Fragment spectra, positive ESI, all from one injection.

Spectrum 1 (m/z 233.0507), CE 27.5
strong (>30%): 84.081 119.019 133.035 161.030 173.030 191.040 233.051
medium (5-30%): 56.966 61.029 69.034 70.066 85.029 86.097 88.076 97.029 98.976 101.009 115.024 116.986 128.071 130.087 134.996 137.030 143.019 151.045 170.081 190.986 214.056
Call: Losses from the precursor: C2H2O to 191.040, C2H4O2 to 173.030, C5H8O4 to 101.009.

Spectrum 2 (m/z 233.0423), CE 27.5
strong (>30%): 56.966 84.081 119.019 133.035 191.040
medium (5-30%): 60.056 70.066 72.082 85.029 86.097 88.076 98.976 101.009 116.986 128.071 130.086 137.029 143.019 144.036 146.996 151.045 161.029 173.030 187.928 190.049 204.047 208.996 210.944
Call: Low-mass fragments fit 128.071 C6H10NO2+, 88.076 C4H10NO+, 85.029 C4H5O2+, 84.081 C5H10N+.

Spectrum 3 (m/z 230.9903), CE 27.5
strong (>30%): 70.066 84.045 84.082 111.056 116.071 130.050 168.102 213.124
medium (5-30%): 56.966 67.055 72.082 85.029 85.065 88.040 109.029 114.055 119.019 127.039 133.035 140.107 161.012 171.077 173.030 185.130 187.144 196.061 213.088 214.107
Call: Unknown.

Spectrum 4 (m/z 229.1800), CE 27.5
strong (>30%): 55.055 [C4H7+] 67.055 [C5H7+] 83.050 [C5H7O+] 109.102 [C8H13+] 169.123 [C10H17O2+ (loss of C3H8O)] 211.169 [C13H23O2+ (loss of H2O)]
medium (5-30%): 57.034 [C3H5O+] 59.050 [C3H7O+] 69.034 [C4H5O+] 69.071 [C5H9+] 71.050 [C4H7O+] 81.071 [C6H9+] 83.086 [C6H11+] 85.065 [C5H9O+] 93.070 [C7H9+] 95.086 [C7H11+] 99.081 [C6H11O+] 107.086 [C8H11+] 119.086 [C9H11+] 123.117 [C9H15+] 125.096 [C8H13O+] 127.112 [C8H15O+] 135.117 [C10H15+ (loss of C3H10O3)] 167.143 [C11H19O+ (loss of C2H6O2)] 173.118 [C9H17O3+ (loss of C4H8)] 175.148 [C13H19+ (loss of 3 H2O)] 193.159 [C13H21O+ (loss of 2 H2O)] 229.179 [precursor]
Call: Likely formula C13H24O3 ([M+H]+, ion C13H25O3+).

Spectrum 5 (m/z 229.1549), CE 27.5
strong (>30%): 70.066 [C4H8N+] 229.155 [precursor]
medium (5-30%): 60.082 [C3H10N+] 98.976 126.128 [C8H16N+] 142.086 [C7H12NO2+ (loss of C4H9NO)] 147.044 217.055
weak (<5%): 56.966 58.066 [C3H8N+] 72.082 [C4H10N+] 84.081 [C5H10N+] 85.029 [C4H5O2+] 91.055 [C7H7+] 97.029 [C5H5O2+] 97.077 [C5H9N2+] 114.055 [C5H8NO2+] 114.103 116.986 119.050 [C8H7O+] 124.076 [C7H10NO+] 134.997 137.060 [C8H9O2+ (loss of C3H12N2O)] 158.996 167.071 177.008 185.176 208.049
Call: Likely formula C11H20N2O3 ([M+H]+, ion C11H21N2O3+).

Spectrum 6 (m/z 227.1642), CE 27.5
strong (>30%): 91.055 [C7H7+] 93.070 [C7H9+] 121.101 [C9H13+] 123.117 [C9H15+] 167.071 167.107 [C10H15O2+ (loss of C3H8O)]
medium (5-30%): 55.055 [C4H7+] 69.034 [C4H5O+] 69.071 [C5H9+] 79.055 [C6H7+] 81.071 [C6H9+] 87.045 [C4H7O2+] 95.050 [C6H7O+] 95.086 [C7H11+] 100.113 105.070 [C8H9+] 107.086 [C8H11+] 125.096 [C8H13O+] 133.101 [C10H13+ (loss of C3H10O3)] 137.060 139.075 [C8H11O2+ (loss of C5H12O)] 147.117 [C11H15+ (loss of C2H8O3)] 149.012 149.096 [C10H13O+ (loss of C3H10O2)] 151.112 [C10H15O+ (loss of C3H8O2)] 181.086 203.023 209.081
Call: Likely formula C13H22O3 ([M+H]+, ion C13H23O3+).

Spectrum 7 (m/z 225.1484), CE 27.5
strong (>30%): 71.050 [C4H7O+] 99.045 [C5H7O2+] 107.086 [C8H11+] 167.107 [C10H15O2+ (loss of C3H6O)] 183.138 [C11H19O2+ (loss of C2H2O)] 225.147 [precursor]
medium (5-30%): 69.034 [C4H5O+] 70.041 79.055 [C6H7+] 81.071 [C6H9+] 83.050 [C5H7O+] 85.029 [C4H5O2+] 91.055 [C7H7+] 95.086 [C7H11+] 98.976 105.070 [C8H9+] 109.065 [C7H9O+] 116.986 121.101 [C9H13+] 123.081 [C8H11O+] 123.117 [C9H15+] 133.101 [C10H13+ (loss of C3H8O3)] 137.096 [C9H13O+ (loss of C4H8O2)] 149.096 [C10H13O+ (loss of C3H8O2)] 158.997 165.128 [C11H17O+ (loss of C2H4O2)] 177.007 191.143
Call: Likely formula C13H20O3 ([M+H]+, ion C13H21O3+).

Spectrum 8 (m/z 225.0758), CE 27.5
strong (>30%): 69.034 [C4H5O+] 83.050 [C5H7O+] 91.055 [C7H7+] 119.049 [C8H7O+] 147.044 [C9H7O2+ (loss of C2H6O3)] 175.039 [C10H7O3+ (loss of CH6O2)] 207.065 [C11H11O4+ (loss of H2O)]
medium (5-30%): 55.055 [C4H7+] 67.055 [C5H7+] 71.050 [C4H7O+] 81.071 [C6H9+] 85.029 [C4H5O2+] 95.050 [C6H7O+] 95.086 [C7H11+] 97.029 [C5H5O2+] 99.045 [C5H7O2+] 105.070 [C8H9+] 107.086 [C8H11+] 109.065 [C7H9O+] 111.044 [C6H7O2+] 113.024 [C5H5O3+] 113.060 [C6H9O2+] 119.086 [C9H11+] 123.081 [C8H11O+] 167.107 183.138 192.042 [C10H8O4+•] 225.074 [precursor]
Call: Tentatively Sinapic acid, COc1cc(C=CC(=O)O)cc(OC)c1O (C11H12O5, [M+H]+).
Chance of each structure for C11H12O5 [M+H]+: Sinapic acid, COc1cc(C=CC(=O)O)cc(OC)c1O, p=0.51; other, p=0.49

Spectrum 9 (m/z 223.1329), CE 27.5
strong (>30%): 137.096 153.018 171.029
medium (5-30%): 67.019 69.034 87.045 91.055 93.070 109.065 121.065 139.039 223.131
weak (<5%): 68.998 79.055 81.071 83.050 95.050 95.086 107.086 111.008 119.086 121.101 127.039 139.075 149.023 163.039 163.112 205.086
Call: Likely formula C13H18O3 ([M+H]+, ion C13H19O3+).

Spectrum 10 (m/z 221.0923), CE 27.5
strong (>30%): 130.065 [C9H8N+ (loss of C2H5NO3)] 132.045 [C8H6NO+ (loss of C3H7NO2)] 157.076 [C10H9N2+ (loss of CH2O2 + H2O)] 158.060 [C10H8NO+ (loss of CH5NO2)] 175.087 [C10H11N2O+ (loss of CH2O2)] 203.082 [C11H11N2O2+ (loss of H2O)]
medium (5-30%): 221.093 [precursor]
weak (<5%): 94.066 148.075 176.071 185.072 186.055 204.066 [C11H10NO3+ (loss of NH3)]
Call: Tentatively Oxindolylalanine, NC(CC1C(=O)Nc2ccccc21)C(=O)O (C11H12N2O3, [M+H]+). Likely class: Indoles and derivatives.
Chance of each structure for C11H12N2O3 [M+H]+: Oxindolylalanine, NC(CC1C(=O)Nc2ccccc21)C(=O)O, p=0.63; O=C(O)C1CC2c3ccccc3NOC2N1, p=0.04; 2-(3-amino-2-oxo-3,4-dihydro-1H-quinolin-4-yl)acetic acid, NC1C(=O)Nc2ccccc2C1CC(=O)O, p=0.04; O=C(O)C1CC2(O)c3ccccc3NC2N1, p=0.03; other, p=0.26

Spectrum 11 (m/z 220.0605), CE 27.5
strong (>30%): 178.050 [C9H8NO3+ (loss of C2H2O)] 220.061 [precursor]
medium (5-30%): 175.071 190.095 205.159 206.045 [C10H8NO4+ (loss of CH2)]
weak (<5%): 56.966 85.029 91.055 130.073 142.073 150.055 160.085 179.071 202.094 204.147 208.050
Call: Tentative composition C11H10NO4+. This spectrum alone may not be enough to confirm it.

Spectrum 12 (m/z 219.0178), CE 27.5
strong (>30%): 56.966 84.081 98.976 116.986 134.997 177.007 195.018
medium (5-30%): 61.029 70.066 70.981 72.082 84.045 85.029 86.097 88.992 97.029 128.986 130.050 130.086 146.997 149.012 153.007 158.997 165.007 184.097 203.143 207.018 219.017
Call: Losses from the precursor: C2H2O to 177.007, C6H10O5 to 56.966. Low-mass fragments fit 130.050 C5H8NO3+, 97.029 C5H5O2+, 85.029 C4H5O2+, 84.045 C4H6NO+.

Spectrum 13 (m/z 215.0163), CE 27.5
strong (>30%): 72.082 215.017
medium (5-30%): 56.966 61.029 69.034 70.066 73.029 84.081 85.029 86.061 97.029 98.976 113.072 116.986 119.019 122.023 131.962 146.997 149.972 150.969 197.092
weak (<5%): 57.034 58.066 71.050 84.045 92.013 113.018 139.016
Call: Low-mass fragments fit 122.023 C6H4NO2+, 85.029 C4H5O2+.

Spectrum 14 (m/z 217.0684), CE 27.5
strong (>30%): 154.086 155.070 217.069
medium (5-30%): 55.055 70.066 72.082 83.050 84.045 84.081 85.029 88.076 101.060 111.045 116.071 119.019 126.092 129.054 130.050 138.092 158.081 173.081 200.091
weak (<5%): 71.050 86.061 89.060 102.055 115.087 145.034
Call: Low-mass fragments fit 101.060 C5H9O2+, 89.060 C4H9O2+, 86.061 C4H8NO+, 71.050 C4H7O+.

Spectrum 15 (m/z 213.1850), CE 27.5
strong (>30%): 55.055 [C4H7+] 69.071 [C5H9+] 81.071 [C6H9+] 85.065 [C5H9O+] 93.070 [C7H9+] 95.086 [C7H11+] 99.081 [C6H11O+] 107.086 [C8H11+] 109.102 [C8H13+] 121.102 135.117 [C10H15+ (loss of C3H10O2)] 137.133 [C10H17+ (loss of C3H8O2)] 177.164 [C13H21+ (loss of 2 H2O)]
medium (5-30%): 57.071 [C4H9+] 67.055 [C5H7+] 71.050 [C4H7O+] 79.055 [C6H7+] 83.086 [C6H11+] 97.065 [C6H9O+] 97.102 [C7H13+] 107.050 111.081 [C7H11O+] 113.097 [C7H13O+] 123.117 [C9H15+ (loss of C4H10O2)] 125.097 [C8H13O+ (loss of C5H12O)] 153.128 [C10H17O+ (loss of C3H8O)] 195.175 [C13H23O+ (loss of H2O)] 213.185 [precursor]
Call: Likely formula C13H24O2 ([M+H]+, ion C13H25O2+).

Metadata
Study organism: Macadamia ternifolia
MS platform: Q Exactive
Dataset: Reference metabolome of Macadamia ternifolia, several tissues, redundant spectra removed
